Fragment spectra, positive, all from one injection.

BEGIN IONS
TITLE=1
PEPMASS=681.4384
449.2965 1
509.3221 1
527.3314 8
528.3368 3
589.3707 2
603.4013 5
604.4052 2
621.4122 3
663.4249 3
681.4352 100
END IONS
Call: Tentative composition C39H62NaO8+. Elutes at 1144 s.

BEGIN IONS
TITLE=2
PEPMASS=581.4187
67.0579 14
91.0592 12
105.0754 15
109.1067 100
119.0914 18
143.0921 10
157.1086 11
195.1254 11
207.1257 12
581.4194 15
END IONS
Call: By mass alone: 157.1086 C6H13N4O+, 143.0921 C5H11N4O+. No formula scored well. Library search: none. Elutes at 1141 s.

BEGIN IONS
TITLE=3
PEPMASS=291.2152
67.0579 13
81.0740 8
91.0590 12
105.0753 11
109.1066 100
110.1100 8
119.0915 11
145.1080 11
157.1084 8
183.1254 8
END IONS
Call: By mass alone: 157.1084 C6H13N4O+, 145.1080 C5H13N4O+. No formula scored well. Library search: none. Elutes at 1144 s.

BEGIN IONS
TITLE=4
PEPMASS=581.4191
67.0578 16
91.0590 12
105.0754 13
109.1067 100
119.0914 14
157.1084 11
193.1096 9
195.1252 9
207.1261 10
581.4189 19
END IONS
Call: By mass alone: 157.1084 C6H13N4O+. No formula scored well. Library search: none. Elutes at 1139 s.

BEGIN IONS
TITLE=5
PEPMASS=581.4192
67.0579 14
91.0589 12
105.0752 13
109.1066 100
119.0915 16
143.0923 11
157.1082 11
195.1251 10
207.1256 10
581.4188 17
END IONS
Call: By mass alone: 157.1082 C6H13N4O+, 143.0923 C5H11N4O+. No formula scored well. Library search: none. Elutes at 1142 s.

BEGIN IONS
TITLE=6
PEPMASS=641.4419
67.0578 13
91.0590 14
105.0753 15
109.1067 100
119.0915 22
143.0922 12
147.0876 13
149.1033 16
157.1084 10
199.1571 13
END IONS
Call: By mass alone: 157.1084 C6H13N4O+, 143.0922 C5H11N4O+. No formula scored well. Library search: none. Elutes at 1142 s.

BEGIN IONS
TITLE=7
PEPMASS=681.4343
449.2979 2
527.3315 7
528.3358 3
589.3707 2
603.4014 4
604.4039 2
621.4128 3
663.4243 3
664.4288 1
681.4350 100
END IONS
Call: Precursor loses H2O to 663.4243, C2H4O2 to 621.4128. Tentative composition C39H62NaO8+. Elutes at 1146 s.

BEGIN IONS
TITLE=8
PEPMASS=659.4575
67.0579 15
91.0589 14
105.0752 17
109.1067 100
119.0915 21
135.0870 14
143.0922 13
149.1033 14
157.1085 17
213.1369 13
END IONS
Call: By mass alone: 157.1085 C6H13N4O+, 143.0922 C5H11N4O+. No formula scored well. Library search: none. Elutes at 1142 s.

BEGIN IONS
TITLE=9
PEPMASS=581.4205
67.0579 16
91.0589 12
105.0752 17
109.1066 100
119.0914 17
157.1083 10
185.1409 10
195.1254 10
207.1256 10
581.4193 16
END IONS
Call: By mass alone: 157.1083 C6H13N4O+. No formula scored well. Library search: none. Elutes at 1144 s.

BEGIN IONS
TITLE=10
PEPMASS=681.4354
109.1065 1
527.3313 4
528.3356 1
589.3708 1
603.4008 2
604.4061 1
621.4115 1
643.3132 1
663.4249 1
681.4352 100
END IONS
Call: Precursor loses H2O to 663.4249. Tentative composition C39H62NaO8+. Elutes at 1139 s.

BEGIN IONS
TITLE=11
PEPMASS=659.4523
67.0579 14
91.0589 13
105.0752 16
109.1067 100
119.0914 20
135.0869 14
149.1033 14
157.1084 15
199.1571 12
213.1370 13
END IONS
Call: By mass alone: 157.1084 C6H13N4O+. No formula scored well. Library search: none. Elutes at 1140 s.

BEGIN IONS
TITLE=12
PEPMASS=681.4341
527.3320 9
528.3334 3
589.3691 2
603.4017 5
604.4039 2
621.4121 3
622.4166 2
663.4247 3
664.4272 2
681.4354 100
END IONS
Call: Precursor loses H2O to 663.4247, C2H4O2 to 621.4121. Tentative composition C39H62NaO8+. Elutes at 1141 s.

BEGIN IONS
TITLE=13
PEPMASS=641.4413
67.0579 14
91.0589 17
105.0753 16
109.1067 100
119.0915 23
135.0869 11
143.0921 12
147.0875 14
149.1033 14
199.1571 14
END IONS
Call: No formula scored well. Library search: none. Elutes at 1140 s.

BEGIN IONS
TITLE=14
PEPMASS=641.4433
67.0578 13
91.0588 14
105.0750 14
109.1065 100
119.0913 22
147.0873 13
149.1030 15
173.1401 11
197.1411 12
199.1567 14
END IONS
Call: No formula scored well. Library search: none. Elutes at 1143 s.

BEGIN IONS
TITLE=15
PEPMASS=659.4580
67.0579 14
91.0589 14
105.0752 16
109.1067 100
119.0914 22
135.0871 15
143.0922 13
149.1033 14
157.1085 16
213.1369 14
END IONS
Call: By mass alone: 157.1085 C6H13N4O+, 143.0922 C5H11N4O+. No formula scored well. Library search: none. Elutes at 1143 s.

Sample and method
Sample origin: Pseudo-nitzschia multistriata
Instrument: Bruker Daltonics maXis series
Preparation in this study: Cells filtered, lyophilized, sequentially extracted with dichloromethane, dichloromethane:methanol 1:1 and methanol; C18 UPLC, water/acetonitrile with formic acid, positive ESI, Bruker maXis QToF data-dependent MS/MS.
Material: cell pellet endo-metabolites
Medium: artificial sea water
Study: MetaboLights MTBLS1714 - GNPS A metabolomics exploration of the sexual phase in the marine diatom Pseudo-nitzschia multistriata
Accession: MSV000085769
